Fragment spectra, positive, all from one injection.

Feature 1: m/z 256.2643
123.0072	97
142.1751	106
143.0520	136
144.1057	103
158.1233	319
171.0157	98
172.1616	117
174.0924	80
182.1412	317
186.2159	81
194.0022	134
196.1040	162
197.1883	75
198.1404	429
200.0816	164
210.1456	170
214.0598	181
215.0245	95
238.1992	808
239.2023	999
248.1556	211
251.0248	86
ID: Tentative composition C16H34NO+. Much of the strong signal is not assigned to this ion. Elutes at 540 s.

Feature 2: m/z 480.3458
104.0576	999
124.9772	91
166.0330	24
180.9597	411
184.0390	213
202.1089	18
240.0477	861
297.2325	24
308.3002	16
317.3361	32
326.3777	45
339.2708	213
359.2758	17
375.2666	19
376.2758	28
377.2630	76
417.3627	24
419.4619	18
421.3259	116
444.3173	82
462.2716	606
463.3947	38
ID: Tentative composition C24H51NO6P+. This scan alone may not settle the call. Much of the strong signal is not assigned to this ion. Elutes at 500 s.

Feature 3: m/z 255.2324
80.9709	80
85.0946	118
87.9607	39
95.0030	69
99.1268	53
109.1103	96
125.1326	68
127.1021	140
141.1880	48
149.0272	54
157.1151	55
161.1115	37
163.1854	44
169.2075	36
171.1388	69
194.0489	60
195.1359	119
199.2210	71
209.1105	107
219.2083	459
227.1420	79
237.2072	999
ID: Tentative composition C16H31O2+. Much of the strong signal is not assigned to this ion. Elutes at 504 s.

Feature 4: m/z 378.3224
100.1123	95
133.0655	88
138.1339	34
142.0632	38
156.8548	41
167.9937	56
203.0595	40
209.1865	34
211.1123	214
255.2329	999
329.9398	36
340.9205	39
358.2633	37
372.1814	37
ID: Tentative composition C20H44NO5+. This ion alone may not settle the call. Much of the strong signal is not assigned to this ion. Elutes at 502 s.

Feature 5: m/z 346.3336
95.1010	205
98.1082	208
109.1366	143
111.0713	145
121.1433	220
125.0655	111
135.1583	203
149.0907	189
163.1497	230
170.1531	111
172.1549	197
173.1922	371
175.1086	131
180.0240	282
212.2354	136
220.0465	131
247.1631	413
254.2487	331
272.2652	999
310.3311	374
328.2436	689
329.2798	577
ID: Tentative composition C20H44NO3+. This scan alone may not settle the call. Much of the strong signal is not assigned to this ion. Elutes at 499 s.

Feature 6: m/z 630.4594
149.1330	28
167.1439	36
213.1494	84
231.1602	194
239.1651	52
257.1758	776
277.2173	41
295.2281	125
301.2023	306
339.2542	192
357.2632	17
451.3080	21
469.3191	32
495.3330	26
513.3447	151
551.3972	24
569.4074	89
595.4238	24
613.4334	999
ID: Losses from the precursor: NH3 to 613.4334. Ranked ion formulas (unconfirmed): C34H64NO9+ (score 0.88, explains 93%). If right, neutral C34H60O9, [M+NH4]+. If C34H64NO9+: peaks explained: 613.4334 C34H61O9+, 569.4074 C32H57O8+, 513.3447 C28H49O8+, 339.2542 C20H35O4+, 301.2023 C16H29O5+, 295.2281 C18H31O3+, 277.2173 C18H29O2+, 257.1758 C14H25O4+, 239.1651 C14H23O3+, 231.1602 C12H23O4+, 213.1494 C12H21O3+. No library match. Elutes at 509 s.

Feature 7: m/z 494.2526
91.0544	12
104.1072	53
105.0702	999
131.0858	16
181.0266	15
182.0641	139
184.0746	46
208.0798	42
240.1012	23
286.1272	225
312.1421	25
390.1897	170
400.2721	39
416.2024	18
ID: Fragments with one fitting formula: 105.0702 C8H9+, 104.1072 C5H14NO+. Formula: undetermined. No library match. Elutes at 530 s.

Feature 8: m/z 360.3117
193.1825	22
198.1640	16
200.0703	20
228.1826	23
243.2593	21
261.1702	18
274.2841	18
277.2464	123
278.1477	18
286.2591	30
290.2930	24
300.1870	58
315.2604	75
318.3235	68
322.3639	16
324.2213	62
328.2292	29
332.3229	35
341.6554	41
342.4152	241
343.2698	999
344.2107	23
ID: Ion formula C20H42NO4+; adduct and structure open. This ion alone may not settle the call. Elutes at 535 s.

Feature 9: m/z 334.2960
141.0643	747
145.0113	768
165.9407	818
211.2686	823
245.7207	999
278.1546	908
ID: Ion formula C18H40NO4+; adduct and structure open. This ion alone may not settle the call. Elutes at 518 s.

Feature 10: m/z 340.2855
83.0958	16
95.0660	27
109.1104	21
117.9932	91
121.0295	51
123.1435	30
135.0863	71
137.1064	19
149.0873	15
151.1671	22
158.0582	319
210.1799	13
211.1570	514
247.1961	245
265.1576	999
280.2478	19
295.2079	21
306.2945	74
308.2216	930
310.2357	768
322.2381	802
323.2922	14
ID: Tentative composition C20H38NO3+. Much of the strong signal is not assigned to this ion. Elutes at 531 s.

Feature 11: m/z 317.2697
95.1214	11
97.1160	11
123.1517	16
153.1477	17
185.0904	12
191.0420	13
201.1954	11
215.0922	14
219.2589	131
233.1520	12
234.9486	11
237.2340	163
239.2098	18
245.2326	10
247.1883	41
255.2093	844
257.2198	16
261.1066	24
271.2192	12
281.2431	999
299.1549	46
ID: Tentative composition C18H37O4+. This scan alone may not settle the call. Much of the strong signal is not assigned to this ion. Elutes at 526 s.

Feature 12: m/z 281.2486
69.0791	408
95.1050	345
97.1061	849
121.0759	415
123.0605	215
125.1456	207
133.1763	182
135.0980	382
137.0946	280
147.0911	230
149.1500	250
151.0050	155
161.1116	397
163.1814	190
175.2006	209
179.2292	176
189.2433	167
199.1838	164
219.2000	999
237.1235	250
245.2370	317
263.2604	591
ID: Ion formula C18H33O2+; adduct and structure open. This scan alone may not settle the call. Much of the strong signal is not assigned to this ion. Elutes at 533 s.

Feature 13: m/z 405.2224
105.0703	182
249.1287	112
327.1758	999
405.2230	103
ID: Tentative composition C30H29O+. (p = 0.67). Elutes at 542 s.
Fragment ions: 405.2230 C30H29O+ (precursor) | 327.1758 C24H23O+ loss of C6H6 | 249.1287 C18H17O+ loss of C12H12 | 105.0703 C8H9+

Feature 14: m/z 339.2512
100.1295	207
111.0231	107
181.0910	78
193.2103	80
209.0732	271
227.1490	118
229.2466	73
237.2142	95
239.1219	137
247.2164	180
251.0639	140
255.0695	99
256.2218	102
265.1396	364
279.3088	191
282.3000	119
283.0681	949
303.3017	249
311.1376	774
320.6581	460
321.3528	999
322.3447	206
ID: Ion formula C18H36NaO4+; adduct and structure open. This ion alone may not settle the call. Much of the strong signal is not assigned to this ion. Elutes at 519 s.

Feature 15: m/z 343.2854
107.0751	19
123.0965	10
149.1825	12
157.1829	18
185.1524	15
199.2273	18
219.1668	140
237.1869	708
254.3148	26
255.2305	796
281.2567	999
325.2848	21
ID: Ion formula C20H39O4+; adduct and structure open. This scan alone may not settle the call. Much of the strong signal is not assigned to this ion. Elutes at 533 s.

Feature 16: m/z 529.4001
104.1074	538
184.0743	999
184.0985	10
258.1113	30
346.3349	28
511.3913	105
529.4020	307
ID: Losses from the precursor: H2O to 511.3913. Fragments with one fitting formula: 104.1074 C5H14NO+. Often a marker: 104.1074 (choline); isomers are possible. Formula: undetermined. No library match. Elutes at 488 s.

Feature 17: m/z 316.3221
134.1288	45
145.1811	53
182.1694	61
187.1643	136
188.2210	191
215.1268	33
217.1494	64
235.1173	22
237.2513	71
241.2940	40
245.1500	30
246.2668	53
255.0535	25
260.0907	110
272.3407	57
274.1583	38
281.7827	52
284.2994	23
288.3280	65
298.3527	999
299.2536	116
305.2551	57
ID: Tentative composition C19H42NO2+. Much of the strong signal is not assigned to this ion. Elutes at 532 s.

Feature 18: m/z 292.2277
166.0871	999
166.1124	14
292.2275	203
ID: C18H30NO2+; most likely C18H29NO2 as [M+H]+. No structure assigned. This scan alone may not settle the call. (p = 0.73). Elutes at 497 s.
Fragment ions: 292.2275 C18H30NO2+ (precursor) | 166.0871 C9H12NO2+ loss of C9H18

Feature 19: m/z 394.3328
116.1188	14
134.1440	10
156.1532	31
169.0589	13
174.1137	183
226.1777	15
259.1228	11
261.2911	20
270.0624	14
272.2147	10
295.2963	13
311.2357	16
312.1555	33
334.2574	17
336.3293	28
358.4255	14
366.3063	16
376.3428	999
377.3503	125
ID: Tentative composition C24H44NO3+. This scan alone may not settle the call. Much of the strong signal is not assigned to this ion. Elutes at 526 s.

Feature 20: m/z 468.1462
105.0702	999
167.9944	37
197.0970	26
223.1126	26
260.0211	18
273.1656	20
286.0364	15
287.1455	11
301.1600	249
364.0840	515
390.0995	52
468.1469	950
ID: Tentative composition C29H26NOS2+. (p = 0.60). Elutes at 538 s.
Fragment ions: 468.1469 C29H26NOS2+ (precursor) | 390.0995 C23H20NOS2+ loss of C6H6 | 364.0840 C21H18NOS2+ loss of C8H8 | 301.1600 C22H21O+ loss of C7H5NS2 | 105.0702 C8H9+

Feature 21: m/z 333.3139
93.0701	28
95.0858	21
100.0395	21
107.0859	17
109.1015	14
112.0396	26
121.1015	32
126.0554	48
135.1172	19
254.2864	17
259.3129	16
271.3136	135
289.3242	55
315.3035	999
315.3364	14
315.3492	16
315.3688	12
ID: Losses from the precursor: H2O to 315.3035. Ranked ion formulas (unconfirmed): C21H42NaO+ (score 0.16, explains 52%). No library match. Elutes at 528 s.

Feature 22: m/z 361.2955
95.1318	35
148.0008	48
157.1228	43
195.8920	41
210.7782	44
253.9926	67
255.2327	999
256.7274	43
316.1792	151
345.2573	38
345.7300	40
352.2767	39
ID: C20H41O5+; most likely C20H40O5 as [M+H]+. No structure assigned. (p = 0.71). Elutes at 505 s.
Fragment ions: 255.2327 C16H31O2+ loss of C4H10O3 | 157.1228 C9H17O2+
Ranked candidates for C20H40O5 [M+H]+: 2-[2-(2-hydroxyethoxy)ethoxy]ethyl tetradecanoate, CCCCCCCCCCCCCC(=O)OCCOCCOCCO: 0.49 | something else: 0.51

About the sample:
Organism: Homo sapiens
Mass spectrometer: LTQ Orbitrap Velos
Preparation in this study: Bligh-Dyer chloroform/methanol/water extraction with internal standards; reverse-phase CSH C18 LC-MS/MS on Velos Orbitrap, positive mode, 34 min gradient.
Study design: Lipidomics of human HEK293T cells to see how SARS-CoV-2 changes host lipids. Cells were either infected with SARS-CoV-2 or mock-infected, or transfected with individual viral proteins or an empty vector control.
Sample: strain: HEK293T-ACE2; treatment: mock infection; material: cells
Title: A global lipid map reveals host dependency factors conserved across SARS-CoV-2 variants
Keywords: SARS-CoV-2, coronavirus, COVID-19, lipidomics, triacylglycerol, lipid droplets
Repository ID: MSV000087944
